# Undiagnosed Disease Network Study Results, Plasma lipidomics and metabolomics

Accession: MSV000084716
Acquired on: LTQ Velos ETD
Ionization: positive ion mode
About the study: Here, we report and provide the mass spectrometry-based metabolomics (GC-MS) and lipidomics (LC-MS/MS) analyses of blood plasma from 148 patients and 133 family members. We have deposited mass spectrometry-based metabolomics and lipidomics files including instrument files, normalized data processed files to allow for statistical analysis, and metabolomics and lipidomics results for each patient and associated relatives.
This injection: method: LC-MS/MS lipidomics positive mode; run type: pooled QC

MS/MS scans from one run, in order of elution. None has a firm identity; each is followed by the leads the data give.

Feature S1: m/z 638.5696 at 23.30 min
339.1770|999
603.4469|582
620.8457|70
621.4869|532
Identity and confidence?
The ion is C39H76NO5+. A better scan would help confirm this. Much of the strong signal is not assigned to this ion.

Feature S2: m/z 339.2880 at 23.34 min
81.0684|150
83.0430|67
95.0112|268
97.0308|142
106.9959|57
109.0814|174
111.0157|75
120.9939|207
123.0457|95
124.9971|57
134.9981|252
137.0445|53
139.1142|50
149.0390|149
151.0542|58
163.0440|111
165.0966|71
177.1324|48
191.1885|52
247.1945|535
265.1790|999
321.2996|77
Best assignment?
Tentative composition C21H39O3+. A better scan would help confirm this. Much of the strong signal is not assigned to this ion.

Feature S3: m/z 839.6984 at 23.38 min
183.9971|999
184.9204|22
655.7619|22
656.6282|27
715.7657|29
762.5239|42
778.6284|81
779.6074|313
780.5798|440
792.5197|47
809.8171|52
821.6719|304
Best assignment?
The ion is C49H96N2O6P+. A better scan would help confirm this. Much of the strong signal is not assigned to this ion.

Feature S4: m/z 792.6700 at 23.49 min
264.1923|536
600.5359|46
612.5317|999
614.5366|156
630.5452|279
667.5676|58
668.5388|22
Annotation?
Probably HexCer 42:2;O2, C48H91NO8, as [M+H-H2O]+. A better scan would help confirm this. Estimated probability 0.74.
Peak assignments: 600.5359: C39H70NO3+ | 630.5452: C40H72NO4+

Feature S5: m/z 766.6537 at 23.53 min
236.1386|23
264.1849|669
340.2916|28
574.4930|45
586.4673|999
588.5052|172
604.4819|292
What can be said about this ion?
The ion is C46H88NO7+. A better scan would help confirm this.

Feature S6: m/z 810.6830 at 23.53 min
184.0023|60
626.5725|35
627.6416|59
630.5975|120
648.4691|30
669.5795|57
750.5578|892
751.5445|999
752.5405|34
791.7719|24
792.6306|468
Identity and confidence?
Tentative composition C48H92NO8+. A better scan would help confirm this. Much of the strong signal is not assigned to this ion.

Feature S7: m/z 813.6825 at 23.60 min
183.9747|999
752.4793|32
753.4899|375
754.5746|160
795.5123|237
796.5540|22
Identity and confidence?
Tentative composition C47H94N2O6P+. A better scan would help confirm this.

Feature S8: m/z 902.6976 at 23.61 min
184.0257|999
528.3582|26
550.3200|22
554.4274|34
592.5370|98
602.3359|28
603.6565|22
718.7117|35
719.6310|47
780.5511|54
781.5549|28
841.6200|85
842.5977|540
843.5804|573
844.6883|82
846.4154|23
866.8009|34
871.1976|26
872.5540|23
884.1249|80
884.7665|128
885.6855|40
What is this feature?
Tentative composition C54H97NO7P+. A better scan would help confirm this.

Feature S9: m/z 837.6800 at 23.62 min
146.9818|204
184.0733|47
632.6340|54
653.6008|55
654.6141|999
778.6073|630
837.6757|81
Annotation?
Probably SM 42:1;O2, C47H95N2O6P, as [M+Na]+. Estimated probability 0.87.
Peak assignments: 146.9818: C2H5NaO4P+ | 654.6141: C42H81NNaO2+ | 778.6073: C44H86NNaO6P+ loss of C3H9N | 837.6757: C47H95N2NaO6P+ (precursor)

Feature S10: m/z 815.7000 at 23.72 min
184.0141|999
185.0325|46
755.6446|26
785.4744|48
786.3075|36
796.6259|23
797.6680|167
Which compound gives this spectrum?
Tentative composition C47H96N2O6P+. A better scan would help confirm this.

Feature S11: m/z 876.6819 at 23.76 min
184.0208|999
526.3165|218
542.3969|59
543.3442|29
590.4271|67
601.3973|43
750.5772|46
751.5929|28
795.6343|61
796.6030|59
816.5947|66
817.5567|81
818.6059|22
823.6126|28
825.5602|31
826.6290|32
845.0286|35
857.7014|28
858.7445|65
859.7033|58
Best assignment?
Tentative composition C52H95NO7P+. A better scan would help confirm this. Much of the strong signal is not assigned to this ion.

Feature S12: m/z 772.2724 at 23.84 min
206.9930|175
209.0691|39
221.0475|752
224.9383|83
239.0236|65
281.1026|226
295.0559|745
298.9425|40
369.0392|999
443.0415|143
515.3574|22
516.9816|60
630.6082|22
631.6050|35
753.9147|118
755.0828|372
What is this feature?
Likely siloxane background ion. A better scan would help confirm this. Estimated probability 0.93.

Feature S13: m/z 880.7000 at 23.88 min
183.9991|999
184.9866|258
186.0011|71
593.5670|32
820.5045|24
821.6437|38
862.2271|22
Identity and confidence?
Tentative composition C52H97NO7P+. What was isolated is the M+2 isotope of that ion.

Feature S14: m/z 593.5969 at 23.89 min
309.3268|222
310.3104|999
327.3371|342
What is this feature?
[M+H]+ of C38H76N2O2; probably CCCCCCCCCCCCCCCCCC(=O)NCCNC(=O)CCCCCCCCCCCCCCCCC or a near isomer. Likely class: Fatty Acyls. Estimated probability 0.75.
Possible structures for C38H76N2O2 [M+H]+ (probability): CCCCCCCCCCCCCCCCCC(=O)NCCNC(=O)CCCCCCCCCCCCCCCCC: 75% | none of these: 25%
Peak assignments: 309.3268: C20H41N2+ | 310.3104: C20H40NO+ | 327.3371: C20H43N2O+

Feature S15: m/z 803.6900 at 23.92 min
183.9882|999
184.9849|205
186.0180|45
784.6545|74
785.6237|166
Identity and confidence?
Tentative composition C46H94N2O6P+. What was isolated is the M+2 isotope of that ion.

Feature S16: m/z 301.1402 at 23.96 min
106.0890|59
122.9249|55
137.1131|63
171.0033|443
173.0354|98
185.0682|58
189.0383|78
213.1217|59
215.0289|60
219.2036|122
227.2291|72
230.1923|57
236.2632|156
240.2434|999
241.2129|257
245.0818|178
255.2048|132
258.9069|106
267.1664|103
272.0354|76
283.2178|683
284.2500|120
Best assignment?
Tentative composition C16H22NaO4+.

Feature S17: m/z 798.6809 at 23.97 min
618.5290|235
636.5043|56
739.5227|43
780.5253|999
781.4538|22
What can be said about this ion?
The ion is C47H92NO8+. A better scan would help confirm this.

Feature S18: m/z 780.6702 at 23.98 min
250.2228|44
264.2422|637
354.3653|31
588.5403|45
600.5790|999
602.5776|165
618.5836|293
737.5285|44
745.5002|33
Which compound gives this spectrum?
The ion is C47H90NO7+. A better scan would help confirm this.

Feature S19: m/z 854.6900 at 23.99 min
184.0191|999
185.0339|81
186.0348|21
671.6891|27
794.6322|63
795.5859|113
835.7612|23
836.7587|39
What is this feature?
Tentative composition C50H95NO7P+. What was isolated is the M+2 isotope of that ion.

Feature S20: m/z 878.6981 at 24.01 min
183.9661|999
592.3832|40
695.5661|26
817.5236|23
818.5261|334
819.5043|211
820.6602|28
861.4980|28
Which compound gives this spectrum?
Tentative composition C52H97NO7P+. A better scan would help confirm this. Much of the strong signal is not assigned to this ion.

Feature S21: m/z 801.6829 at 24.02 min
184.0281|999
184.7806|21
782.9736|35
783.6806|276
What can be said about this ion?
Tentatively the lipid PE-Cer 44:1;O2 (C46H93N2O6P, [M+H]+). Estimated probability 0.59.
Peak assignments: 184.0281: C8H9O3P+•

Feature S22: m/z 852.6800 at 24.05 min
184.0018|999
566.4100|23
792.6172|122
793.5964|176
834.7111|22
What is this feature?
Tentative composition C50H95NO7P+. A better scan would help confirm this.
